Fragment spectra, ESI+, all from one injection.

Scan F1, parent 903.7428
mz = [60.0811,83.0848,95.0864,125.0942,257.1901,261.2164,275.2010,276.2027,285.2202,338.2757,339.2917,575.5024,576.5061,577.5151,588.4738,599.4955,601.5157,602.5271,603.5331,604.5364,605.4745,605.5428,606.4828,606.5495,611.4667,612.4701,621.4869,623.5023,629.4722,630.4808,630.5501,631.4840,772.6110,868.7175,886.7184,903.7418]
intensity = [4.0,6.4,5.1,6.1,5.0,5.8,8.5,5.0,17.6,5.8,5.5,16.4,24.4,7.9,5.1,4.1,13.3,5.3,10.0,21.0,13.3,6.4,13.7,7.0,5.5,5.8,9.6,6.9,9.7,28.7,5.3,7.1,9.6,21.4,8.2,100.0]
Tentative composition C59H99O6+.

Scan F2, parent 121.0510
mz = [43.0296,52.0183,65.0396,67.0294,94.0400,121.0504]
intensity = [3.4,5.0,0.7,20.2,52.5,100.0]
[M+H]+ of C5H4N4, probably Purine, c1ncc2nc[nH]c2n1. (p = 0.86).
Peak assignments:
52.0183: C3H2N+ (C2H3N3 lost)
67.0294: C3H3N2+ (C2H2N2 lost)
94.0400: C4H4N3+ (HCN lost)
121.0504: C5H5N4+ (precursor)
Candidates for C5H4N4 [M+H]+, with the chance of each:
Purine, c1ncc2nc[nH]c2n1 0.86
other 0.14

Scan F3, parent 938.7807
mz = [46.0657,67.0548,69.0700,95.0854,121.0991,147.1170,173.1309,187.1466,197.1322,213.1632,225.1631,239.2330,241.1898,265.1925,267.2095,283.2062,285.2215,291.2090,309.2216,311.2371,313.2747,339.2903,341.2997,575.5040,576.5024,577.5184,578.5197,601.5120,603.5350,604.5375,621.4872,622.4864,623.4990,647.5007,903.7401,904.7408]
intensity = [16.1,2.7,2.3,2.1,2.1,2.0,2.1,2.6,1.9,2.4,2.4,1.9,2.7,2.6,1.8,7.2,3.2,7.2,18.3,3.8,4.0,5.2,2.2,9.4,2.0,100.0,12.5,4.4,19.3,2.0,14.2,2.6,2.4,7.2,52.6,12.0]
Tentative composition C57H105NNaO7+. Another ion of the same compound would help confirm this. (p = 0.79).
Peak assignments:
46.0657: C2H8N+
283.2062: C20H27O+
309.2216: C22H29O+
313.2747: C19H37O3+
339.2903: C21H39O3+
575.5040: C37H67O4+
603.5350: C39H71O4+
621.4872: C39H66NaO4+

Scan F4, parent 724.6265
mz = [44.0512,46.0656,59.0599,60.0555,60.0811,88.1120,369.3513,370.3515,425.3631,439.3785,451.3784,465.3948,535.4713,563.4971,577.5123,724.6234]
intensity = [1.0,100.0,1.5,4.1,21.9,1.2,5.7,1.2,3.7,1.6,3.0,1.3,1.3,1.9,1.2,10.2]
Small ions: 60.0811 C3H10N+, 46.0656 C2H8N+.

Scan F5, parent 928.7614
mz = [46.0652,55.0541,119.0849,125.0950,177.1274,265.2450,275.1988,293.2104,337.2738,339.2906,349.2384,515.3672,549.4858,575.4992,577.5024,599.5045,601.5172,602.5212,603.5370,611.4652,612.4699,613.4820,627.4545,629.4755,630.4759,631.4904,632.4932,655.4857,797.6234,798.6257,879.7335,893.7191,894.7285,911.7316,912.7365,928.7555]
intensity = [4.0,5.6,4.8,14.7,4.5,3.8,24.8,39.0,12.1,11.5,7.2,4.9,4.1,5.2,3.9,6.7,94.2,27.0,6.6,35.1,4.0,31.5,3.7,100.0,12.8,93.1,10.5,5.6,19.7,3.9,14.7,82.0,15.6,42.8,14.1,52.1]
Tentative composition C57H102NO8+.
Peak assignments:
55.0541: C4H7+
119.0849: C9H11+
125.0950: C8H13O+
177.1274: C12H17O+
293.2104: C18H29O3+
337.2738: C21H37O3+
339.2906: C24H37N+•
349.2384: C21H33O4+
549.4858: C35H65O4+
599.5045: C39H67O4+
601.5172: C39H69O4+
611.4652: C39H63O5+
613.4820: C39H65O5+
629.4755: C39H65O6+
631.4904: C39H67O6+
879.7335: C56H97NO6+•
893.7191: C57H97O7+ (H2O + NH3 lost)
894.7285: C57H98O7+•
911.7316: C57H99O8+ (NH3 lost)
928.7555: C57H102NO8+ (precursor)

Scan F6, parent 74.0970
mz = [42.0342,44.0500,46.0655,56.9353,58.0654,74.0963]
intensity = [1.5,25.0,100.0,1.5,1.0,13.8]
Composition C4H12N+; not identified further. (p = 1.00).
Peak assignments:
44.0500: C2H6N+ (C2H6 lost)
46.0655: C2H8N+ (C2H4 lost)
74.0963: C4H12N+ (precursor)

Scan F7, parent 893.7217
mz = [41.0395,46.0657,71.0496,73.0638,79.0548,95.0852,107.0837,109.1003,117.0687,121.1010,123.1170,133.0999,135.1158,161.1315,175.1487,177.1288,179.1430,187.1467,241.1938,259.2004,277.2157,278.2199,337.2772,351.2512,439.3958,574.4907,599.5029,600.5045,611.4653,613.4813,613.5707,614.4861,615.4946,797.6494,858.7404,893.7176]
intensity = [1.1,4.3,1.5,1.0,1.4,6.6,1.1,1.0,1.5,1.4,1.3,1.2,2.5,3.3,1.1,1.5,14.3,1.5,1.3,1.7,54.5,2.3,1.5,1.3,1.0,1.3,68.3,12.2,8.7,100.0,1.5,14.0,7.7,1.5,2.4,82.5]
Tentative composition C57H97O7+. Another ion of the same compound would help confirm this. (p = 0.74).
Peak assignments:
95.0852: C7H11+
179.1430: C12H19O+
277.2157: C18H29O2+
599.5029: C39H67O4+
611.4653: C39H63O5+
613.4813: C39H65O5+
893.7176: C57H97O7+ (precursor)

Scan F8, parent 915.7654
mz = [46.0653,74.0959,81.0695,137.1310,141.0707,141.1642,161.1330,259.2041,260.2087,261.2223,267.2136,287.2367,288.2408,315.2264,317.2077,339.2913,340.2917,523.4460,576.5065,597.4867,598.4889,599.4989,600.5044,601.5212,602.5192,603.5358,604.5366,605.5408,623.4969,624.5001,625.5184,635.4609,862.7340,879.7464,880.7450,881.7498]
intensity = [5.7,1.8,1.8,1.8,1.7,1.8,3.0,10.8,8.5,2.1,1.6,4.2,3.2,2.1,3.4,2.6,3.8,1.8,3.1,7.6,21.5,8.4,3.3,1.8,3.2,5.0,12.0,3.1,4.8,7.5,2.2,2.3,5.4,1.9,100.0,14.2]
Composition C57H103O8+; not identified further.

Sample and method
Sample origin: Homo sapiens
MS platform: 6545 Q-TOF LC/MS
Sample metadata: dose: 40 uL injection
Data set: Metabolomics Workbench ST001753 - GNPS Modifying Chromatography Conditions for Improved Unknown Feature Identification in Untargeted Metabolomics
